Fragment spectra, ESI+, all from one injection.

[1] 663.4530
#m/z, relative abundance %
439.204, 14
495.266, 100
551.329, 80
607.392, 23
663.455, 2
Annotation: Likely Tris(2,4-di-tert-butylphenyl)phosphate, CC(C)(C)c1ccc(OP(=O)(Oc2ccc(C(C)(C)C)cc2C(C)(C)C)Oc2ccc(C(C)(C)C)cc2C(C)(C)C)c(C(C)(C)C)c1 or a close isomer (C42H63O4P, [M+H]+). Retention time: 3518 s.
Peaks: 439.204 C26H32O4P+ | 495.266 C30H40O4P+ | 551.329 C34H48O4P+ | 607.392 C38H56O4P+ (C4H8 lost) | 663.455 C42H64O4P+ (precursor)
Ranked candidates for C42H63O4P [M+H]+: Tris(2,4-di-tert-butylphenyl)phosphate, CC(C)(C)c1ccc(OP(=O)(Oc2ccc(C(C)(C)C)cc2C(C)(C)C)Oc2ccc(C(C)(C)C)cc2C(C)(C)C)c(C(C)(C)C)c1, p=40% | tris(3,5-ditert-butylphenyl) phosphate, CC(C)(C)c1cc(OP(=O)(Oc2cc(C(C)(C)C)cc(C(C)(C)C)c2)Oc2cc(C(C)(C)C)cc(C(C)(C)C)c2)cc(C(C)(C)C)c1, p=4% | not listed, p=56%

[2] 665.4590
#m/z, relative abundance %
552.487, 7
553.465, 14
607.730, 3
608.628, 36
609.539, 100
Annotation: Best ion formula, uncertain: C42H64O4P+. What was isolated is the M+2 isotope of that ion. Retention time: 3522 s.

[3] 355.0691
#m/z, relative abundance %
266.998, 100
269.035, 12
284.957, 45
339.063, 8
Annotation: Reads as siloxane background ion. This scan alone may not settle the call. Retention time: 3523 s.

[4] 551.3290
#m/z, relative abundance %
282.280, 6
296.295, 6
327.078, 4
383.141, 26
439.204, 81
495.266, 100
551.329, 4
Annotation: [M+H]+ of C34H47O4P; best candidate, uncertain: bis(2,4-ditert-butylphenyl) phenyl phosphate, CC(C)(C)c1ccc(OP(=O)(Oc2ccccc2)Oc2ccc(C(C)(C)C)cc2C(C)(C)C)c(C(C)(C)C)c1. Retention time: 3525 s.
Peaks: 383.141 C22H24O4P+ | 439.204 C26H32O4P+ | 495.266 C30H40O4P+ (C4H8 lost) | 551.329 C34H48O4P+ (precursor)
Ranked candidates for C34H47O4P [M+H]+: bis(2,4-ditert-butylphenyl) phenyl phosphate, CC(C)(C)c1ccc(OP(=O)(Oc2ccccc2)Oc2ccc(C(C)(C)C)cc2C(C)(C)C)c(C(C)(C)C)c1, p=55% | not listed, p=45%

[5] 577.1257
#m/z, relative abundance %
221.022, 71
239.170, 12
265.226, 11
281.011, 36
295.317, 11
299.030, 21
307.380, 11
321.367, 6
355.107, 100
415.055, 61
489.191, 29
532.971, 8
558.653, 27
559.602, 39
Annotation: Reads as siloxane background ion. This scan alone may not settle the call. Retention time: 3525 s.

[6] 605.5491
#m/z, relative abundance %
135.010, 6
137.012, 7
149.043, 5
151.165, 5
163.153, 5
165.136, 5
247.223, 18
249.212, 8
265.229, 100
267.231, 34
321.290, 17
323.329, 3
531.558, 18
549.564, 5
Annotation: Composition C39H73O4+; not identified further. This scan alone may not settle the call. Retention time: 3528 s.

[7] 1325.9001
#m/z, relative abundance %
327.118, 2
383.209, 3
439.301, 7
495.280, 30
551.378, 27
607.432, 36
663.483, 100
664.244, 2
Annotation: Best ion formula, uncertain: C84H127O8P2+. Another ion of the same compound would help confirm this. Some main peaks are unassigned, so the spectrum may be mixed. Retention time: 3528 s.

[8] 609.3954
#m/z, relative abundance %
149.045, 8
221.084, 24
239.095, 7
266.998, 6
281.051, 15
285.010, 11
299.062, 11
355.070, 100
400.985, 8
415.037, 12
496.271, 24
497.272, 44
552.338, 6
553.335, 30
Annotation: Mass differences fit C4H8 to 553.335. Low-mass fragments fit 149.045 C5H9O5+. Retention time: 3530 s.

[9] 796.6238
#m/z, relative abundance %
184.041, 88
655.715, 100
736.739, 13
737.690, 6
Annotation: Best ion formula, uncertain: C46H87NO7P+. This scan alone may not settle the call. Some main peaks are unassigned, so the spectrum may be mixed. Retention time: 3532 s.

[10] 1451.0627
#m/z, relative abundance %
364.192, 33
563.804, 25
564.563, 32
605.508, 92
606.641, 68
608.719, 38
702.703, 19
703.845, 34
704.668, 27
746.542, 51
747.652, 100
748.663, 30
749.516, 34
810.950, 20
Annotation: Best ion formula, uncertain: C79H154NO17P2+. This scan alone may not settle the call. Some main peaks are unassigned, so the spectrum may be mixed. Retention time: 3537 s.

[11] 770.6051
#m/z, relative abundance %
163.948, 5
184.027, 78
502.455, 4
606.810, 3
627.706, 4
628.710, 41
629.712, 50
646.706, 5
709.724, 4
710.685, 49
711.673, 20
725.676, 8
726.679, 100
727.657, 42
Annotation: Best ion formula, uncertain: C44H85NO7P+. Some main peaks are unassigned, so the spectrum may be mixed. Retention time: 3538 s.

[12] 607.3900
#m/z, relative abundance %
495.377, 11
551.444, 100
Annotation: Best ion formula, uncertain: C38H56O4P+. This scan alone may not settle the call. Some main peaks are unassigned, so the spectrum may be mixed. Retention time: 3540 s.

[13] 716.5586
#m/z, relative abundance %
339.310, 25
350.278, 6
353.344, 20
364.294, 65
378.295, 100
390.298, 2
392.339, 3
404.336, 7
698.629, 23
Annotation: Composition C40H79NO7P+; not identified further. This scan alone may not settle the call. Retention time: 3542 s.

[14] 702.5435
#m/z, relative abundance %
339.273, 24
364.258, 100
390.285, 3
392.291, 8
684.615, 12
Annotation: Composition C39H77NO7P+; not identified further. This scan alone may not settle the call. Retention time: 3543 s.

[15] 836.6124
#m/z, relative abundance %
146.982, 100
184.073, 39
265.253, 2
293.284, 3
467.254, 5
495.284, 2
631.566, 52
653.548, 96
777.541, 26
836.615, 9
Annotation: C46H88NNaO8P+; most likely C46H88NO8P as [M+Na]+. No structure assigned. This scan alone may not settle the call. Retention time: 3554 s.
Peaks: 146.982 C2H5NaO4P+ | 467.254 C23H41NaO6P+ | 777.541 C43H79NaO8P+ (C3H9N lost) | 836.615 C46H88NNaO8P+ (precursor)

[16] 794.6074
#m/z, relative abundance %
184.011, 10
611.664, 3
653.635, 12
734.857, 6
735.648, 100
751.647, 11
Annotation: Best ion formula, uncertain: C46H85NO7P+. This scan alone may not settle the call. Some main peaks are unassigned, so the spectrum may be mixed. Retention time: 3558 s.

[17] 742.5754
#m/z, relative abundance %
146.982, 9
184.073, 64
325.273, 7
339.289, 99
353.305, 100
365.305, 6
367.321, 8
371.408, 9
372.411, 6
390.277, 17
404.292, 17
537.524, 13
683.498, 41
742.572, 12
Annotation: Best ion formula, uncertain: C42H81NO7P+. Retention time: 3561 s.
Peaks: 184.073 C5H15NO4P+ | 325.273 C20H37O3+ | 339.289 C21H39O3+ | 353.305 C22H41O3+ | 365.305 C23H41O3+ | 367.321 C23H43O3+ | 390.277 C20H41NO4P+ | 404.292 C21H43NO4P+ | 537.524 C35H69O3+ | 742.572 C42H81NO7P+ (precursor)

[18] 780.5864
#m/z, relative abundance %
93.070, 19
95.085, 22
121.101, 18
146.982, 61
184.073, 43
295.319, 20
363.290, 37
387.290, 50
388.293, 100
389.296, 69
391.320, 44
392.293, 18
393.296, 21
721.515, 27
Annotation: Best ion formula, uncertain: C45H83NO7P+. This scan alone may not settle the call. Retention time: 3565 s.
Peaks: 93.070 C7H9+ | 95.085 C7H11+ | 121.101 C9H13+ | 184.073 C5H15NO4P+ | 363.290 C23H39O3+ | 387.290 C25H39O3+ | 391.320 C25H43O3+ | 392.293 C20H43NO4P+ | 721.515 C42H74O7P+ (C3H9N lost)

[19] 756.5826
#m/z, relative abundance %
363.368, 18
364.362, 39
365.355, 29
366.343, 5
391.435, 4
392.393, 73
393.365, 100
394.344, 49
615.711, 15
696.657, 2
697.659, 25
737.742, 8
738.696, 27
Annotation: Best ion formula, uncertain: C43H81NO7P+. What was isolated is the M+2 isotope of that ion. Retention time: 3567 s.

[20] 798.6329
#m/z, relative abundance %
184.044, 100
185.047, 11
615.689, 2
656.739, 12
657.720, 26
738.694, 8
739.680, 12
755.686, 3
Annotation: Best ion formula, uncertain: C46H89NO7P+. This scan alone may not settle the call. Retention time: 3568 s.

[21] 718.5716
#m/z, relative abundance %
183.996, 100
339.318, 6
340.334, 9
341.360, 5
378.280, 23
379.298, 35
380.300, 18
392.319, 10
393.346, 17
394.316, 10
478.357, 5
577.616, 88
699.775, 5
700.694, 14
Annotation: Best ion formula, uncertain: C40H81NO7P+. This scan alone may not settle the call. Retention time: 3571 s.
Peaks: 378.280 C26H36NO+ | 379.298 C20H44O4P+

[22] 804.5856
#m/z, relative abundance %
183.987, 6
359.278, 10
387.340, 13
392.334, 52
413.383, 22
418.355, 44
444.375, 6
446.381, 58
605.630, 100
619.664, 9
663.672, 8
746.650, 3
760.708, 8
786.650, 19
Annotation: Composition C47H83NO7P+; not identified further. This scan alone may not settle the call. Retention time: 3576 s.

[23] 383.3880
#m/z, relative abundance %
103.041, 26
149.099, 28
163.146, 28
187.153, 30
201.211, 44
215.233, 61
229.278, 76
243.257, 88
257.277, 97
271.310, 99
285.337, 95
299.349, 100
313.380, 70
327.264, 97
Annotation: Best ion formula, uncertain: C25H51O2+. This scan alone may not settle the call. Some main peaks are unassigned, so the spectrum may be mixed. Retention time: 3580 s.

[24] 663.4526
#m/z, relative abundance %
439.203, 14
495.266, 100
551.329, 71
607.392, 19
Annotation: Likely Tris(2,4-di-tert-butylphenyl)phosphate, CC(C)(C)c1ccc(OP(=O)(Oc2ccc(C(C)(C)C)cc2C(C)(C)C)Oc2ccc(C(C)(C)C)cc2C(C)(C)C)c(C(C)(C)C)c1 or a close isomer (C42H63O4P, [M+H]+). Retention time: 3582 s.
Peaks: 439.203 C26H32O4P+ | 495.266 C30H40O4P+ | 551.329 C34H48O4P+ | 607.392 C38H56O4P+ (C4H8 lost)
Ranked candidates for C42H63O4P [M+H]+: Tris(2,4-di-tert-butylphenyl)phosphate, CC(C)(C)c1ccc(OP(=O)(Oc2ccc(C(C)(C)C)cc2C(C)(C)C)Oc2ccc(C(C)(C)C)cc2C(C)(C)C)c(C(C)(C)C)c1, p=40% | tris(3,5-ditert-butylphenyl) phosphate, CC(C)(C)c1cc(OP(=O)(Oc2cc(C(C)(C)C)cc(C(C)(C)C)c2)Oc2cc(C(C)(C)C)cc(C(C)(C)C)c2)cc(C(C)(C)C)c1, p=4% | not listed, p=56%

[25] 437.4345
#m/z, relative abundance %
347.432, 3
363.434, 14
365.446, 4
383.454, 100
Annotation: Best ion formula, uncertain: C29H57O2+. Another ion of the same compound would help confirm this. Some main peaks are unassigned, so the spectrum may be mixed. Retention time: 3583 s.

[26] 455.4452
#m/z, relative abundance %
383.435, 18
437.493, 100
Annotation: Best ion formula, uncertain: C29H59O3+. This scan alone may not settle the call. Some main peaks are unassigned, so the spectrum may be mixed. Retention time: 3584 s.

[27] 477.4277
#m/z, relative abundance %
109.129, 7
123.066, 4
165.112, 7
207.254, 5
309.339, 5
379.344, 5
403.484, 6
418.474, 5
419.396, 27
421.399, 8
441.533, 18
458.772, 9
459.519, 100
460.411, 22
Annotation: Best ion formula, uncertain: C29H58NaO3+. Another ion of the same compound would help confirm this. Retention time: 3586 s.

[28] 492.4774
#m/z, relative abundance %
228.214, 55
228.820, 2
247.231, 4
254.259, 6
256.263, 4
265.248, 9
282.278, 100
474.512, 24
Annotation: A weak lead: Cer 32:1;O2, C32H63NO3, [M+H-H2O]+. This scan alone may not settle the call. Retention time: 3589 s.
Peaks: 256.263 C16H34NO+ | 282.278 C18H36NO+

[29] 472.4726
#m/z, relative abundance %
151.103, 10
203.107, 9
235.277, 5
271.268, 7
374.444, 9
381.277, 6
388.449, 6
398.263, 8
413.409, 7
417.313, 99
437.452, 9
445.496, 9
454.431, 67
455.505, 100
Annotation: Best ion formula, uncertain: C29H62NO3+. This scan alone may not settle the call. Some main peaks are unassigned, so the spectrum may be mixed. Retention time: 3590 s.

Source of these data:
Organism: Homo sapiens
Mass spectrometer: LTQ Orbitrap Velos
Study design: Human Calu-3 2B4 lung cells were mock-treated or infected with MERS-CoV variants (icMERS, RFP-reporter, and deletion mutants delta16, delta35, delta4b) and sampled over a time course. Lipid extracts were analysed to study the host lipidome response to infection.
Method: lipidomics, positive mode
Material: Calu-3 2B4 cells
Treatment: icMERS-CoV infection
Time: 12 hours
Dataset: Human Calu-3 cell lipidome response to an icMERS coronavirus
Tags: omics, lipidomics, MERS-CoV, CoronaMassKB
